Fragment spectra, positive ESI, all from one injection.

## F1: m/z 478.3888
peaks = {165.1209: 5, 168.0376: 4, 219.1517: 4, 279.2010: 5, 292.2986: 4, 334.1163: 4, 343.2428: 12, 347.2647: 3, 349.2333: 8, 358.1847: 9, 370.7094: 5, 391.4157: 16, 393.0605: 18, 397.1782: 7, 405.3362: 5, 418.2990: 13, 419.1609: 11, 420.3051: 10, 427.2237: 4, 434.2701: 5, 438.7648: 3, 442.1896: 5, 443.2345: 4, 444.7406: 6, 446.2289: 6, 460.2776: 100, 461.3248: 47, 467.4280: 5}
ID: Ion formula probably C29H52NO4+. This scan alone may not settle the call. Some main peaks are unassigned, so the spectrum may be mixed. RT = 12.6 min

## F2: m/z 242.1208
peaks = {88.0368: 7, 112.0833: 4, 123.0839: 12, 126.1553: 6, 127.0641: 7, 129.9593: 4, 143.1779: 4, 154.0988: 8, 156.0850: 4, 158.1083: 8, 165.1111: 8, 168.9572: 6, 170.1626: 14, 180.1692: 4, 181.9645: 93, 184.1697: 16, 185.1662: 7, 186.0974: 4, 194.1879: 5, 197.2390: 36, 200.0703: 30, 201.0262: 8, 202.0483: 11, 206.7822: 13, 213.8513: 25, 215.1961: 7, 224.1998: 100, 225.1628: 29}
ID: Ion formula probably C12H20NO2S+. This scan alone may not settle the call. Some main peaks are unassigned, so the spectrum may be mixed. RT = 12.6 min

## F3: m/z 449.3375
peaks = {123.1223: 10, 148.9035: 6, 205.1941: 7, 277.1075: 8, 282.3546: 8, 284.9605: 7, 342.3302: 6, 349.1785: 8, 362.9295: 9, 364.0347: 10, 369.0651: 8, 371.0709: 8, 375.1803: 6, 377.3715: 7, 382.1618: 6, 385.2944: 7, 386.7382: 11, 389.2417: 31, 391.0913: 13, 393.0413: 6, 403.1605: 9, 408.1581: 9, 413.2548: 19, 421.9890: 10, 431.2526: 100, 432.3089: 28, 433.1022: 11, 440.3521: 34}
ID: Ion formula probably C26H45N2O4+. Some main peaks are unassigned, so the spectrum may be mixed. RT = 12.7 min

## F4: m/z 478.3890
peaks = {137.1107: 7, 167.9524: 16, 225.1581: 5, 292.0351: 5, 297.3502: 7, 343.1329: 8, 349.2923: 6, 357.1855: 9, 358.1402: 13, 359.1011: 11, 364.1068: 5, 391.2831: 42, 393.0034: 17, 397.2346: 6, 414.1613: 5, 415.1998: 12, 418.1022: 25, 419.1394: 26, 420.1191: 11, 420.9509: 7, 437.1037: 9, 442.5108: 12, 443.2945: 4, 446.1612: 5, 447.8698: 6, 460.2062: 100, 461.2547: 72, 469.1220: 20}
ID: Ion formula probably C29H52NO4+. Some main peaks are unassigned, so the spectrum may be mixed. RT = 12.8 min

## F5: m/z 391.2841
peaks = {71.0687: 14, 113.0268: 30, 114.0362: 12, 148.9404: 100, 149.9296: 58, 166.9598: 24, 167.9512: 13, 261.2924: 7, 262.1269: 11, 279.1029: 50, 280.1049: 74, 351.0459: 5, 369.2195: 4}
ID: Ion formula probably C24H39O4+. This scan alone may not settle the call. Some main peaks are unassigned, so the spectrum may be mixed. RT = 12.9 min

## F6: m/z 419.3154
peaks = {95.0828: 3, 109.1021: 4, 123.0409: 4, 145.0768: 3, 149.0235: (100, "C8H5O3+"), 164.1635: 4, 179.0698: 3, 184.1870: 3, 363.8569: 3, 376.8267: 7, 401.3296: 4, 406.8932: 3}
ID: C26H43O4+; most likely C26H42O4 as [M+H]+. No structure assigned. Likely class: Benzene and substituted derivatives. RT = 13.0 min.
Chance of each structure for C26H42O4 [M+H]+: 9% Diisononyl phthalate, CC(C)CCCCCCOC(=O)c1ccccc1C(=O)OCCCCCCC(C)C; 5% Octyl decyl phthalate, CCCCCCCCCCOC(=O)c1ccccc1C(=O)OCCCCCCCC; 4% Di(2-nonyl) phthalate, CCCCCCCC(C)OC(=O)c1ccccc1C(=O)OC(C)CCCCCCC; 3% Dinonyl phthalate, CCCCCCCCCOC(=O)c1ccccc1C(=O)OCCCCCCCCC; 79% none of these

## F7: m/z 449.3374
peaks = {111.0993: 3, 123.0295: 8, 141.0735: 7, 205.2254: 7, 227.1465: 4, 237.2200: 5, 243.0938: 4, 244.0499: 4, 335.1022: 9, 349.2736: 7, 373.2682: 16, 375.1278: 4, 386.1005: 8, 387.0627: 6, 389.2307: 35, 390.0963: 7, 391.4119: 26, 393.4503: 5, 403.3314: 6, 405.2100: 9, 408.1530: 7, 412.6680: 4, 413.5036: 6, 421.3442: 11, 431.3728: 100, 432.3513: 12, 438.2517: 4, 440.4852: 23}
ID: Ion formula probably C26H45N2O4+. This scan alone may not settle the call. Some main peaks are unassigned, so the spectrum may be mixed. RT = 13.2 min

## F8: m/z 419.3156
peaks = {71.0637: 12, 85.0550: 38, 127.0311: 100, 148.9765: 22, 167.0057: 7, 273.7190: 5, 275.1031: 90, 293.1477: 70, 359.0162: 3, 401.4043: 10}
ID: Ion formula C26H43O4+; adduct and structure open. This scan alone may not settle the call. Some main peaks are unassigned, so the spectrum may be mixed. RT = 13.3 min

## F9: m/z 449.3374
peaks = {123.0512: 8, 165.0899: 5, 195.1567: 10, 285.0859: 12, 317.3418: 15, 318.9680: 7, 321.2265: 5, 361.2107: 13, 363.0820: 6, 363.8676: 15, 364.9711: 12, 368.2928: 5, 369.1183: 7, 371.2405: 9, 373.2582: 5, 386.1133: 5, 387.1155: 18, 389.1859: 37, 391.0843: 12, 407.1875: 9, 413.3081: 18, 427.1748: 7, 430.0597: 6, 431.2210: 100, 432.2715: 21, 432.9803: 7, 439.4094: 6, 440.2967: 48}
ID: Ion formula probably C26H45N2O4+. This scan alone may not settle the call. Some main peaks are unassigned, so the spectrum may be mixed. RT = 13.6 min

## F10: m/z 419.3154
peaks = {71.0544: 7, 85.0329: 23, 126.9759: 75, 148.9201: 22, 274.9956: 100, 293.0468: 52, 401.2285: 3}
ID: Ion formula probably C26H43O4+. This scan alone may not settle the call. Some main peaks are unassigned, so the spectrum may be mixed. RT = 13.6 min

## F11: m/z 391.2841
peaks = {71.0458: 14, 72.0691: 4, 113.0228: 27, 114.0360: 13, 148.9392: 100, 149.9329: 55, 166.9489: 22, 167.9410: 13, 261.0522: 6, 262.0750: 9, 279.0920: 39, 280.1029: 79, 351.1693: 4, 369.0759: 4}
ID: Ion formula C24H39O4+; adduct and structure open. This scan alone may not settle the call. Some main peaks are unassigned, so the spectrum may be mixed. RT = 13.8 min

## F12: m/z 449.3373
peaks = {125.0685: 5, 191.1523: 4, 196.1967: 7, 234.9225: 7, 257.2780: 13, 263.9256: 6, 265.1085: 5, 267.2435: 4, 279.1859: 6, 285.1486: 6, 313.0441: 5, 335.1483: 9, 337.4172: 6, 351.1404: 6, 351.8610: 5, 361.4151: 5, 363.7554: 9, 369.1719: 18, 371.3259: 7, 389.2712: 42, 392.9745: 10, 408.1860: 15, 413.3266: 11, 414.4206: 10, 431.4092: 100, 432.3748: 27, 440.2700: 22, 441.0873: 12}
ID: Ion formula probably C26H45N2O4+. This scan alone may not settle the call. Some main peaks are unassigned, so the spectrum may be mixed. RT = 13.9 min

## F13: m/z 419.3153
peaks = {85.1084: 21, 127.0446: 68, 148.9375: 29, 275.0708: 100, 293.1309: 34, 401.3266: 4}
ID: Ion formula C26H43O4+; adduct and structure open. This scan alone may not settle the call. Some main peaks are unassigned, so the spectrum may be mixed. RT = 13.9 min

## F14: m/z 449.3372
peaks = {168.9778: 4, 195.1052: 5, 267.2692: (5, "C18H35O+ (loss of C8H10N2O3)"), 277.2097: 5, 295.2433: 5, 305.2479: (9, "C20H33O2+ (loss of C6H12N2O2)"), 329.1592: 9, 349.4267: 6, 351.2186: 6, 363.9658: 8, 364.9510: 9, 366.9322: 6, 377.1205: 5, 386.1035: 5, 389.0805: 23, 390.2838: 4, 391.1999: 8, 392.1974: 4, 403.3494: 7, 404.9508: 4, 408.0725: 7, 413.3035: 14, 421.3389: 5, 431.3236: (100, "C26H43N2O3+ (loss of H2O)"), 432.3495: 15, 438.3679: 6, 440.2355: 13, 441.0391: 10}
ID: Ion formula probably C26H45N2O4+. RT = 14.2 min

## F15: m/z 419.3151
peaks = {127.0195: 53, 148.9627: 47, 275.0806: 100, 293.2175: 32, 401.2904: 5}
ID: Ion formula probably C26H43O4+. Some main peaks are unassigned, so the spectrum may be mixed. RT = 14.2 min

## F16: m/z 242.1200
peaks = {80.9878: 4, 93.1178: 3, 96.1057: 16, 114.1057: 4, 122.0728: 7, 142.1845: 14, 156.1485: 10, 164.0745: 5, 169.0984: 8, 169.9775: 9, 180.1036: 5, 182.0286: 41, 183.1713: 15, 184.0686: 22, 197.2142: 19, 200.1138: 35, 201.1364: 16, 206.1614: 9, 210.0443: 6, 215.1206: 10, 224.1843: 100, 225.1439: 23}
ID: Ion formula probably C12H20NO2S+. This scan alone may not settle the call. Some main peaks are unassigned, so the spectrum may be mixed. RT = 14.3 min

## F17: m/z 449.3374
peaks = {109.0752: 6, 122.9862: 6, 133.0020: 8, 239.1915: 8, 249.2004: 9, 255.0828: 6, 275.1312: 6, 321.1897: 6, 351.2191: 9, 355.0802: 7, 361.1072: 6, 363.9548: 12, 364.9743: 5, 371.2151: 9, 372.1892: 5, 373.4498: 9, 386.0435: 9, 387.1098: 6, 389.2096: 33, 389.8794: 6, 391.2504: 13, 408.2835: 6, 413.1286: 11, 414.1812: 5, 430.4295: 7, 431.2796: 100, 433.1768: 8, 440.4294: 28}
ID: Ion formula probably C26H45N2O4+. This scan alone may not settle the call. Some main peaks are unassigned, so the spectrum may be mixed. RT = 14.4 min

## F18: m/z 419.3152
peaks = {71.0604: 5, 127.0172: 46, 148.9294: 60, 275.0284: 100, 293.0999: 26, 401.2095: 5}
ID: Ion formula probably C26H43O4+. This scan alone may not settle the call. Some main peaks are unassigned, so the spectrum may be mixed. RT = 14.4 min

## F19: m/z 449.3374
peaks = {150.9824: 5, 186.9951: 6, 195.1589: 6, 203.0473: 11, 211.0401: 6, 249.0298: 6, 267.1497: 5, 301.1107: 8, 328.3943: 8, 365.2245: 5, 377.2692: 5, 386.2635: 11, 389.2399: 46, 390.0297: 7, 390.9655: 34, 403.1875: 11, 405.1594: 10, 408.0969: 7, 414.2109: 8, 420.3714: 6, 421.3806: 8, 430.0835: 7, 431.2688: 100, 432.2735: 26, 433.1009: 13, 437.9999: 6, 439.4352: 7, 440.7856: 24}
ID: Ion formula probably C26H45N2O4+. This scan alone may not settle the call. Some main peaks are unassigned, so the spectrum may be mixed. RT = 14.6 min

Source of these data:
Acquired on: LTQ Velos ETD
Method: LC-MS/MS lipidomics positive mode
Run type: blank
Dataset: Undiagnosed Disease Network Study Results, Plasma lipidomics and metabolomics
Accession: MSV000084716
